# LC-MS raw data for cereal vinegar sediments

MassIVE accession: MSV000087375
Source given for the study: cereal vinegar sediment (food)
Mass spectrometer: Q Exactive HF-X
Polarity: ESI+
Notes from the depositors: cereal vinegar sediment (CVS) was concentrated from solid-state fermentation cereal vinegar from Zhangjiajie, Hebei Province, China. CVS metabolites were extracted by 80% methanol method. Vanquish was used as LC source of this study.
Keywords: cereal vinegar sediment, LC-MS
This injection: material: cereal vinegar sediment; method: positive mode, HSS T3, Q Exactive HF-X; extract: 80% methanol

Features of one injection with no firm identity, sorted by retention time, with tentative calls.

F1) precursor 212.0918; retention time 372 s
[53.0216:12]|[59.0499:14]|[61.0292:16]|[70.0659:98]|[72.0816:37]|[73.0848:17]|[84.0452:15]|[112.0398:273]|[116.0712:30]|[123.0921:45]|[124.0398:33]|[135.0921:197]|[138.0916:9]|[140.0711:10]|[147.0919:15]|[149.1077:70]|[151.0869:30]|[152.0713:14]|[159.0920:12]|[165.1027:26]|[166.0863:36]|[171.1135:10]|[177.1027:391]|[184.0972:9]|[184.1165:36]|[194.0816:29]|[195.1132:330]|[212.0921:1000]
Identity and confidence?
The ion is C10H14NO4+. May be an in-source fragment.

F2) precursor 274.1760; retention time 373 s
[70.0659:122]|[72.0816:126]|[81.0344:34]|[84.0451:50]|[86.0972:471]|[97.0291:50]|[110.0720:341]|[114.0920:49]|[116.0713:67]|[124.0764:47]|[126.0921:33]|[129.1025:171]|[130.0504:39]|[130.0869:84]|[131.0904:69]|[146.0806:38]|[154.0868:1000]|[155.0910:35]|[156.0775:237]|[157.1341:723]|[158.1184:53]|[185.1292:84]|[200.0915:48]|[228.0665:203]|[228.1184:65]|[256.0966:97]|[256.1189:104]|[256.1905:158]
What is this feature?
Ion C12H24N3O4+, likely [M+H]+ of C12H23N3O4; structure open.
Peaks: 70.0659 C4H8N+ | 72.0816 C4H10N+ | 84.0451 C4H6NO+ | 86.0972 C5H12N+ | 97.0291 C5H5O2+ | 110.0720 C5H8N3+ | 114.0920 C6H12NO+ | 116.0713 C5H10NO2+ | 124.0764 C7H10NO+ | 129.1025 C6H13N2O+ | 130.0869 C6H12NO2+ | 154.0868 C8H12NO2+ | 156.0775 C6H10N3O2+ | 157.1341 C8H17N2O+ | 158.1184 C8H16NO2+ | 185.1292 C9H17N2O2+ loss of C3H7NO2

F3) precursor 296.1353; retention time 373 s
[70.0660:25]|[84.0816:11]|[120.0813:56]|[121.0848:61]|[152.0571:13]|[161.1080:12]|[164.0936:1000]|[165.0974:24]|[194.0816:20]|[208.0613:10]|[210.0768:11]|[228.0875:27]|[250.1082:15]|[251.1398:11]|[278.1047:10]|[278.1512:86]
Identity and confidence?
Tentatively n6-ethyladenosine, CCNc1ncnc2c1ncn2C1OC(CO)C(O)C1O or a related isomer (C12H17N5O4, [M+H]+).
Ranked candidates for C12H17N5O4 [M+H]+: N6,N6-Dimethyladenosine, CN(C)c1ncnc2c1ncn2C1OC(CO)C(O)C1O 0.11 | n6-ethyladenosine, CCNc1ncnc2c1ncn2C1OC(CO)C(O)C1O 0.07 | something else 0.82
Peaks: 120.0813 C8H10N+ | 164.0936 C7H10N5+

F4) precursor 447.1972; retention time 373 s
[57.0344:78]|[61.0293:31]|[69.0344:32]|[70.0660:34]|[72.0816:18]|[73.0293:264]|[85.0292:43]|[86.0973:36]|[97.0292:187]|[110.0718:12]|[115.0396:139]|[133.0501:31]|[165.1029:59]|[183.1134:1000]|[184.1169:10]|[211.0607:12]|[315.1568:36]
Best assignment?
Tentative composition C19H31N2O10+.
Peaks: 57.0344 C3H5O+ | 73.0293 C3H5O2+ | 85.0292 C4H5O2+ | 97.0292 C5H5O2+ | 115.0396 C5H7O3+ | 165.1029 C9H13N2O+ | 183.1134 C9H15N2O2+

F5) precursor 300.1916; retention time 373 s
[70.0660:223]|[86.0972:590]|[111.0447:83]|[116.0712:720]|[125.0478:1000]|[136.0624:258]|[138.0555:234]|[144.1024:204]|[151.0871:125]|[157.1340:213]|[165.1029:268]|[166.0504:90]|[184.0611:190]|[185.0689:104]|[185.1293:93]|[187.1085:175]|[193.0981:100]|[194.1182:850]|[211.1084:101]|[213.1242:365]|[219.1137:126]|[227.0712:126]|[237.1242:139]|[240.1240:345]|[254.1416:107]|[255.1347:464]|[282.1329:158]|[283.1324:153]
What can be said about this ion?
Ion C14H26N3O4+, likely [M+H]+ of C14H25N3O4; structure open.
Peaks: 70.0660 C4H8N+ | 86.0972 C5H12N+ | 111.0447 C6H7O2+ | 116.0712 C5H10NO2+ | 125.0478 C6H7NO2+• | 138.0555 C7H8NO2+ | 144.1024 C7H14NO2+ | 151.0871 C8H11N2O+ | 157.1340 C8H17N2O+ | 165.1029 C9H13N2O+ | 184.0611 C8H10NO4+ | 185.0689 C8H11NO4+• | 185.1293 C9H17N2O2+ | 187.1085 C8H15N2O3+ | 194.1182 C11H16NO2+ | 211.1084 C10H15N2O3+ loss of C4H11NO | 213.1242 C10H17N2O3+ loss of C4H9NO | 219.1137 C12H15N2O2+ loss of C2H11NO2 | 237.1242 C12H17N2O3+ loss of C2H9NO | 240.1240 C12H18NO4+ loss of C2H8N2 | 255.1347 C12H19N2O4+ loss of C2H7N

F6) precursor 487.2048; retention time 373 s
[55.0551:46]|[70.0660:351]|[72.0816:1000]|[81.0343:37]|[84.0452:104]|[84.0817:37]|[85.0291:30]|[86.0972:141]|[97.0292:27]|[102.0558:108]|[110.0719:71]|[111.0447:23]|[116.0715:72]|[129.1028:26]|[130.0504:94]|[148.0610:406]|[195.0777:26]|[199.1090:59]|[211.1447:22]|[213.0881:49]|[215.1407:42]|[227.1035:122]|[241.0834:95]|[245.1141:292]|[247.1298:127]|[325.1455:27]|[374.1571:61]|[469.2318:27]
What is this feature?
By mass alone: 148.0610 C5H10NO4+, 130.0504 C5H8NO3+, 116.0715 C5H10NO2+, 110.0719 C5H8N3+, 102.0558 C4H8NO2+, 86.0972 C5H12N+, 84.0452 C4H6NO+, 72.0816 C4H10N+, 70.0660 C4H8N+. Formula candidates: C23H32N2NaO8+ (90% of fragment height). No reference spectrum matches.

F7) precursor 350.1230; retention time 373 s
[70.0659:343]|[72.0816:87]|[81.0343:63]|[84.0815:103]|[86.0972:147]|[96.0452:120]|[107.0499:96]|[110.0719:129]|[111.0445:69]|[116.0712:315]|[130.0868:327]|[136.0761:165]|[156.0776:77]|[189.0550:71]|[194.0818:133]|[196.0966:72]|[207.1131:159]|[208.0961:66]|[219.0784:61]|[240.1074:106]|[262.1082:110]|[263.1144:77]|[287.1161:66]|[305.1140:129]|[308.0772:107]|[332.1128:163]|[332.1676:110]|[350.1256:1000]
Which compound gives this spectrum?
Ion C17H20NO7+, likely [M+H]+ of C17H19NO7; structure open.
Peaks: 70.0659 C4H8N+ | 72.0816 C4H10N+ | 81.0343 C5H5O+ | 84.0815 C5H10N+ | 86.0972 C5H12N+ | 96.0452 C5H6NO+ | 107.0499 C7H7O+ | 111.0445 C6H7O2+ | 116.0712 C5H10NO2+ | 130.0868 C6H12NO2+ | 136.0761 C8H10NO+ | 189.0550 C11H9O3+ | 194.0818 C10H12NO3+ | 262.1082 C14H16NO4+ loss of C3H4O3 | 287.1161 C16H17NO4+• | 308.0772 C14H14NO7+ loss of C3H6 | 350.1256 C17H20NO7+ (precursor)

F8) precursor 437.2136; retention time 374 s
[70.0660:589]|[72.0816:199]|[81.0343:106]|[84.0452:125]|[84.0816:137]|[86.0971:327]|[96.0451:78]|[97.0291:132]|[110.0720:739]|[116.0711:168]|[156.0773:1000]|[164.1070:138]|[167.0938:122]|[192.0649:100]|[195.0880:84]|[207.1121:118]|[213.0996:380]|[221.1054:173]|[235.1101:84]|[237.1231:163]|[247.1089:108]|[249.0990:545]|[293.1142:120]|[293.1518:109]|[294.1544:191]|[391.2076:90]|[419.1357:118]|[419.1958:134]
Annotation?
By mass alone: 167.0938 C7H11N4O+, 156.0773 C6H10N3O2+, 116.0711 C5H10NO2+, 110.0720 C5H8N3+, 97.0291 C5H5O2+, 96.0451 C5H6NO+, 86.0971 C5H12N+, 84.0816 C5H10N+, 84.0452 C4H6NO+, 81.0343 C5H5O+, 72.0816 C4H10N+, 70.0660 C4H8N+. Formula candidates: C19H29N6O6+ (89% of fragment height). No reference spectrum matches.

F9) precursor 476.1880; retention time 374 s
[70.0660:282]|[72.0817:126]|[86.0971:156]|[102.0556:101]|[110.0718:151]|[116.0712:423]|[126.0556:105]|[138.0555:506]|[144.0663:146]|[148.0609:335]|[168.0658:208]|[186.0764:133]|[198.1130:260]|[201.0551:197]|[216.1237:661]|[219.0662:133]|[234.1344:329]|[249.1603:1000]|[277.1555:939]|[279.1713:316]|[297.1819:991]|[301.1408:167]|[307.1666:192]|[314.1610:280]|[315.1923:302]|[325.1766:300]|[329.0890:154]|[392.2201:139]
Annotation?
By mass alone: 148.0609 C5H10NO4+, 144.0663 C6H10NO3+, 138.0555 C7H8NO2+, 126.0556 C6H8NO2+, 116.0712 C5H10NO2+, 110.0718 C5H8N3+, 102.0556 C4H8NO2+, 86.0971 C5H12N+, 70.0660 C4H8N+. Formula candidates: C19H30N3O11+ (100% of fragment height). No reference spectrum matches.

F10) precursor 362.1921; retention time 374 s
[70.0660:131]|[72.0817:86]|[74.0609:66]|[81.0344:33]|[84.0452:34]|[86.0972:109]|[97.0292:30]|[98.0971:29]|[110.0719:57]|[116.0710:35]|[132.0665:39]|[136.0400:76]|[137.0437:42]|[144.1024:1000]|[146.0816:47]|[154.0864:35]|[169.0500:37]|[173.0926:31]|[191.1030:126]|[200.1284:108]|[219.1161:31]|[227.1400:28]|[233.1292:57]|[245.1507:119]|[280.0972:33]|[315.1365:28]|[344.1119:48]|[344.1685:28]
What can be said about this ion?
Ion C15H28N3O7+, likely [M+H]+ of C15H27N3O7; structure open.
Peaks: 70.0660 C4H8N+ | 72.0817 C4H10N+ | 74.0609 C3H8NO+ | 86.0972 C5H12N+ | 110.0719 C5H8N3+ | 136.0400 C7H6NO2+ | 144.1024 C7H14NO2+ | 146.0816 C6H12NO3+ | 191.1030 C7H15N2O4+ | 200.1284 C10H18NO3+ | 233.1292 C13H17N2O2+ | 245.1507 C11H21N2O4+

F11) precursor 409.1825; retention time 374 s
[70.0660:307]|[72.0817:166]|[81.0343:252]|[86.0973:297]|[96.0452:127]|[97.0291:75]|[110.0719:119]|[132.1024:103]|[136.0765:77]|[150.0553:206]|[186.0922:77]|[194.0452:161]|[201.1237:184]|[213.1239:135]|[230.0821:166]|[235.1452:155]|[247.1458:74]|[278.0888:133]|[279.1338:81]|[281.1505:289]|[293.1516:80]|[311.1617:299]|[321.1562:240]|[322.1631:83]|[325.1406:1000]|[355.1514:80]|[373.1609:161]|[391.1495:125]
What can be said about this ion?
By mass alone: 136.0765 C8H10NO+, 132.1024 C6H14NO2+, 110.0719 C5H8N3+, 97.0291 C5H5O2+, 96.0452 C5H6NO+, 86.0973 C5H12N+, 81.0343 C5H5O+. No formula scored well. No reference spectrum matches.

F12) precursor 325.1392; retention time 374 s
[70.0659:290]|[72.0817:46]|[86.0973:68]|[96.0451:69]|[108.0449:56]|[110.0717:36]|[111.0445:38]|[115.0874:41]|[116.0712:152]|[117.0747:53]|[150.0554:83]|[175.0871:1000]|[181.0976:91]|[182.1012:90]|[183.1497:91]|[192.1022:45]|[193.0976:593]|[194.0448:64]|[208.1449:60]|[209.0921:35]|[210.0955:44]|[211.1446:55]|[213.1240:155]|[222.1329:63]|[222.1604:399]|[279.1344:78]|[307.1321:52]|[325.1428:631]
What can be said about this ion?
Tentative composition C15H21N2O6+.
Peaks: 70.0659 C4H8N+ | 72.0817 C4H10N+ | 86.0973 C5H12N+ | 96.0451 C5H6NO+ | 108.0449 C6H6NO+ | 115.0874 C5H11N2O+ | 116.0712 C5H10NO2+ | 150.0554 C8H8NO2+ | 175.0871 C10H11N2O+ | 181.0976 C9H13N2O2+ | 192.1022 C11H14NO2+ | 193.0976 C10H13N2O2+ | 194.0448 C9H8NO4+ | 211.1446 C11H19N2O2+ | 213.1240 C10H17N2O3+ | 279.1344 C14H19N2O4+ loss of CH2O2 | 325.1428 C15H21N2O6+ (precursor)

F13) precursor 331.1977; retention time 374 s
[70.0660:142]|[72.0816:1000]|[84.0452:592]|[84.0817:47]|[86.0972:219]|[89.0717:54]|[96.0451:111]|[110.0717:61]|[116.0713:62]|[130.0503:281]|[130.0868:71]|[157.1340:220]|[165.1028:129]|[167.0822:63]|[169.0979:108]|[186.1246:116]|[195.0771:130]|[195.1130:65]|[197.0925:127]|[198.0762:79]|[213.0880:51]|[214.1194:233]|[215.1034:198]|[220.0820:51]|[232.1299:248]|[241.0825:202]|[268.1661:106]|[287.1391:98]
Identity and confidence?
By mass alone: 169.0979 C8H13N2O2+, 167.0822 C8H11N2O2+, 165.1028 C9H13N2O+, 157.1340 C8H17N2O+, 130.0868 C6H12NO2+, 130.0503 C5H8NO3+, 116.0713 C5H10NO2+, 110.0717 C5H8N3+, 96.0451 C5H6NO+, 89.0717 C3H9N2O+, 86.0972 C5H12N+, 84.0452 C4H6NO+, 72.0816 C4H10N+, 70.0660 C4H8N+. Formula candidates: C14H27N4O5+ (87% of fragment height). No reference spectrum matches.

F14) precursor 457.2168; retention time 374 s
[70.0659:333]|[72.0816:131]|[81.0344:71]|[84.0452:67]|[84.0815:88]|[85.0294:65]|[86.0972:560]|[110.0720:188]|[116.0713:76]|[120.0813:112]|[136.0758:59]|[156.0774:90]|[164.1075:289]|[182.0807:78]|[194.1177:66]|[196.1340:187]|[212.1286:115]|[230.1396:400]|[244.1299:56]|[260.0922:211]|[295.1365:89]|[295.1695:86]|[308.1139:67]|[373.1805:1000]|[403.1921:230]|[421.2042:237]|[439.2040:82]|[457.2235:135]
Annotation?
Tentative composition C21H33N2O9+.
Ranked candidates for C21H32N2O9 [M+H]+: CCC(C)C(NC1(CO)OCC(O)C(O)C1O)C(=O)NC(Cc1ccc(O)cc1)C(=O)O 0.10 | something else 0.90
Peaks: 70.0659 C4H8N+ | 72.0816 C4H10N+ | 81.0344 C5H5O+ | 84.0452 C4H6NO+ | 84.0815 C5H10N+ | 85.0294 C4H5O2+ | 86.0972 C5H12N+ | 116.0713 C5H10NO2+ | 120.0813 C8H10N+ | 136.0758 C8H10NO+ | 164.1075 C10H14NO+ | 194.1177 C11H16NO2+ | 196.1340 C11H18NO2+ | 212.1286 C11H18NO3+ | 230.1396 C11H20NO4+ | 308.1139 C15H18NO6+ | 457.2235 C21H33N2O9+ (precursor)

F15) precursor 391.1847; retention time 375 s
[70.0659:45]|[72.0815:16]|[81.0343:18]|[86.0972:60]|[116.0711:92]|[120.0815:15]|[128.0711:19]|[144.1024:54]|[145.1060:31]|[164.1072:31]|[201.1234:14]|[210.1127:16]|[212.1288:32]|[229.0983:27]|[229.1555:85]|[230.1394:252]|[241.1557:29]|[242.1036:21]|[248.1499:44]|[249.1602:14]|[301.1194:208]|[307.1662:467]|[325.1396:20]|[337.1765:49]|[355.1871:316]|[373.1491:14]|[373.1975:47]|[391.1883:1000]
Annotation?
By mass alone: 144.1024 C7H14NO2+, 116.0711 C5H10NO2+, 86.0972 C5H12N+, 70.0659 C4H8N+. No formula scored well. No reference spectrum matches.

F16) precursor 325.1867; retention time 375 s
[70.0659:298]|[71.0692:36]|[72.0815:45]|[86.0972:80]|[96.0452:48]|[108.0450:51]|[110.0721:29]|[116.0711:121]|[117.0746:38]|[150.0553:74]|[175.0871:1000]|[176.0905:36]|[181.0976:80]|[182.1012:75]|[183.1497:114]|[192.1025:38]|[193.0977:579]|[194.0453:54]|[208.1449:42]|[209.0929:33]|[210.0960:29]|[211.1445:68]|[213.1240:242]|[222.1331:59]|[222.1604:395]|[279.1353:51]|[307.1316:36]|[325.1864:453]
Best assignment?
Tentative composition C15H25N4O4+.
Peaks: 70.0659 C4H8N+ | 72.0815 C4H10N+ | 86.0972 C5H12N+ | 96.0452 C5H6NO+ | 108.0450 C6H6NO+ | 116.0711 C5H10NO2+ | 150.0553 C8H8NO2+ | 175.0871 C10H11N2O+ | 181.0976 C9H13N2O2+ | 183.1497 C10H19N2O+ | 193.0977 C10H13N2O2+ | 194.0453 C9H8NO4+ | 208.1449 C11H18N3O+ | 211.1445 C11H19N2O2+ | 213.1240 C10H17N2O3+ | 222.1604 C12H20N3O+ | 279.1353 C14H19N2O4+ loss of CH6N2 | 325.1864 C15H25N4O4+ (precursor)

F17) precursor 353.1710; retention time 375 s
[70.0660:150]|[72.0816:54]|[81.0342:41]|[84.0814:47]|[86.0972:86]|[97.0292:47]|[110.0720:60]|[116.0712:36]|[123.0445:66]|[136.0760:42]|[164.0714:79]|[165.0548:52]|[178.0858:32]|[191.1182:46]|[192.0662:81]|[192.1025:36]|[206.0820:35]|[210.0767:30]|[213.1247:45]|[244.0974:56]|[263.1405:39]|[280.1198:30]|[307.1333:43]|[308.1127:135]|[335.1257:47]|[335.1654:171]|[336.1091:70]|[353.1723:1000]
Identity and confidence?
Ion C17H25N2O6+, likely [M+H]+ of C17H24N2O6; structure open. This scan alone may not settle the call.
Peaks: 70.0660 C4H8N+ | 72.0816 C4H10N+ | 81.0342 C5H5O+ | 84.0814 C5H10N+ | 86.0972 C5H12N+ | 97.0292 C5H5O2+ | 116.0712 C5H10NO2+ | 123.0445 C7H7O2+ | 136.0760 C8H10NO+ | 164.0714 C9H10NO2+ | 165.0548 C9H9O3+ | 191.1182 C11H15N2O+ | 192.0662 C10H10NO3+ | 192.1025 C11H14NO2+ | 206.0820 C11H12NO3+ | 210.0767 C10H12NO4+ | 213.1247 C10H17N2O3+ | 244.0974 C14H14NO3+ | 263.1405 C14H19N2O3+ loss of C3H6O3 | 280.1198 C14H18NO5+ loss of C3H7NO | 353.1723 C17H25N2O6+ (precursor)

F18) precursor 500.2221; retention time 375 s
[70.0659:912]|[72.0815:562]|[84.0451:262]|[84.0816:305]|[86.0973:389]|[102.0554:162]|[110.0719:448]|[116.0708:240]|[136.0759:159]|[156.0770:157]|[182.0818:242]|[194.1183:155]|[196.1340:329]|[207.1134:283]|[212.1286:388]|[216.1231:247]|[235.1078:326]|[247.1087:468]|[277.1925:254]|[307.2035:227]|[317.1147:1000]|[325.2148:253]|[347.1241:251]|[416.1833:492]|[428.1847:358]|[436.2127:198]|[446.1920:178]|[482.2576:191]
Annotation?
Losses from the precursor: 3 H2O to 446.1920. By mass alone: 156.0770 C6H10N3O2+, 136.0759 C8H10NO+, 116.0708 C5H10NO2+, 110.0719 C5H8N3+, 102.0554 C4H8NO2+, 86.0973 C5H12N+, 84.0816 C5H10N+, 84.0451 C4H6NO+, 72.0815 C4H10N+, 70.0659 C4H8N+. No formula scored well. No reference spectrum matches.

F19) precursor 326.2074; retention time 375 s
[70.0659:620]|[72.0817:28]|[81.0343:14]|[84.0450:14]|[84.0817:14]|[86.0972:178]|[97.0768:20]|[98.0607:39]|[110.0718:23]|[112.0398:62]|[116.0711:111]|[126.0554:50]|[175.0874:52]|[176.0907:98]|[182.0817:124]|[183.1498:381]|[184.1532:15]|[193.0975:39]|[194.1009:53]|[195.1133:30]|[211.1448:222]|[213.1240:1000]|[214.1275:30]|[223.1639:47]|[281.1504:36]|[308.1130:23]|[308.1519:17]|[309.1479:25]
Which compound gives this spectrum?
Tentatively Ile-Pro-Pro, CCC(C)C(N)C(=O)N1CCCC1C(=O)N1CCCC1C(=O)O or a related isomer (C16H27N3O4, [M+H]+).
Ranked candidates for C16H27N3O4 [M+H]+: Ile-Pro-Pro, CCC(C)C(N)C(=O)N1CCCC1C(=O)N1CCCC1C(=O)O 0.54 | Leu-Pro-Pro, CC(C)CC(N)C(=O)N1CCCC1C(=O)N1CCCC1C(=O)O 0.13 | something else 0.33
Peaks: 70.0659 C4H8N+ | 86.0972 C5H12N+ | 112.0398 C5H6NO2+ | 116.0711 C5H10NO2+ | 126.0554 C6H8NO2+ | 175.0874 C10H11N2O+ | 182.0817 C9H12NO3+ | 183.1498 C10H19N2O+ | 211.1448 C11H19N2O2+ | 213.1240 C10H17N2O3+
